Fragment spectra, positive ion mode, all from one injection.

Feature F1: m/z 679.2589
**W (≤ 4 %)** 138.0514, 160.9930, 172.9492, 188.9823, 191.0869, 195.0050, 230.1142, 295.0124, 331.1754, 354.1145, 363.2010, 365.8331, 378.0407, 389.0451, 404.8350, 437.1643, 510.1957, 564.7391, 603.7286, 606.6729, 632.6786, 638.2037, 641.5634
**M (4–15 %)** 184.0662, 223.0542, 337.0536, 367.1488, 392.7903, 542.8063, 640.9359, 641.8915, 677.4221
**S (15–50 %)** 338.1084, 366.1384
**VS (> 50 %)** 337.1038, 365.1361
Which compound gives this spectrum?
Formula candidates: C31H44NaO15+ 0.11. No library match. RT 6.3 min.

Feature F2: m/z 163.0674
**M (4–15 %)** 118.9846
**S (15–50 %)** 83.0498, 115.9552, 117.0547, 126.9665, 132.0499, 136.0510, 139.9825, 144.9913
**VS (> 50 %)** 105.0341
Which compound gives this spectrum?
Formula: undetermined. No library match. RT 1.1 min.

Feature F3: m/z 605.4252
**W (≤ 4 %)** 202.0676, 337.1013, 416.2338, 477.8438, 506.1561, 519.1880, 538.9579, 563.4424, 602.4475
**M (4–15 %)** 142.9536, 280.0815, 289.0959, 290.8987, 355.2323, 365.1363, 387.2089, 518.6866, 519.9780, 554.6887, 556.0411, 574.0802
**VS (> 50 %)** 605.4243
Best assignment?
Best ion formula, uncertain: C32H61O10+. This ion alone may not settle the call. RT 6.4 min.

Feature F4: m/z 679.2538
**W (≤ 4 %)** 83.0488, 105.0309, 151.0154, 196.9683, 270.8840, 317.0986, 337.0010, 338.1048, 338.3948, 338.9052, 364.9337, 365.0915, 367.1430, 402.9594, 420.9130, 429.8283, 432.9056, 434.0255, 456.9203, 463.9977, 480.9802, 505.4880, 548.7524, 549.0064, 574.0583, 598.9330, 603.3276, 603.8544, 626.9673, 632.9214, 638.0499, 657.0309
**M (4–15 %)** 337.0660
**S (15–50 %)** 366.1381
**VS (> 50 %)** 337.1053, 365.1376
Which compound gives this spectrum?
Formula candidates: C26H44N2NaO17+ 0.10. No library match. RT 4.0 min.

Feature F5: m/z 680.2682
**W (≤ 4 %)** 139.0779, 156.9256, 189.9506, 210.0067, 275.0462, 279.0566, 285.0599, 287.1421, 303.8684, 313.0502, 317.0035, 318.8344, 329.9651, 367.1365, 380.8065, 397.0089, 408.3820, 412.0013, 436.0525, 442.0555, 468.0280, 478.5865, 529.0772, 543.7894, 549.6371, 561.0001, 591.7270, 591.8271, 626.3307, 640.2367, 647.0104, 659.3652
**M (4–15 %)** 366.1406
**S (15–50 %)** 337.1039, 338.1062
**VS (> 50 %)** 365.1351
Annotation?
Formula candidates: C34H43NNaO12+ 0.09. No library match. RT 3.0 min.

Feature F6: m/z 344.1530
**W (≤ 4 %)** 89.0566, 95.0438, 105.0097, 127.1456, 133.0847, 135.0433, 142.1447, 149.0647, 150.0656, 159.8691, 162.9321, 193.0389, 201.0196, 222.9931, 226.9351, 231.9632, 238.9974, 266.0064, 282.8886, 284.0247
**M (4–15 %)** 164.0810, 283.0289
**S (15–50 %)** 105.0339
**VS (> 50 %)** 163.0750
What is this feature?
Formula candidates: C19H23ClN3O+ 0.16. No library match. RT 0.9 min.

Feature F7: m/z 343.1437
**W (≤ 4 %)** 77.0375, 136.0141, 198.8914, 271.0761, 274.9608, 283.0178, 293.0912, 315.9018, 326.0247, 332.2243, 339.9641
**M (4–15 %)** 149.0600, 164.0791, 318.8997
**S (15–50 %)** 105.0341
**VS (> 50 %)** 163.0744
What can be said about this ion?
Formula candidates: C22H19N2O2+ 0.36. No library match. RT 1.6 min.

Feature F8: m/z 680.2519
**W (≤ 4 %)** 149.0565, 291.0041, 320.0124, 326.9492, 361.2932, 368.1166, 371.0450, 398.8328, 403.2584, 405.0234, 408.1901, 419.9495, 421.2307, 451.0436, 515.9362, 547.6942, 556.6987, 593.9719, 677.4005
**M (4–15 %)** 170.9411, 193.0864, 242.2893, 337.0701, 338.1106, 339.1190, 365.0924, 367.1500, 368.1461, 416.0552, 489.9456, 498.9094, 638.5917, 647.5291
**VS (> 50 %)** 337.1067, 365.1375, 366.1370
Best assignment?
Formula candidates: C30H43NNaO15+ 0.18. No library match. RT 6.1 min.

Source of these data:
Mass spectrometer: maXis
Study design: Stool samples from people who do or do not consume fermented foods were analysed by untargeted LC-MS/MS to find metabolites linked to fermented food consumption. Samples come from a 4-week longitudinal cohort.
Run type: blank
Project: Danone fermentation study
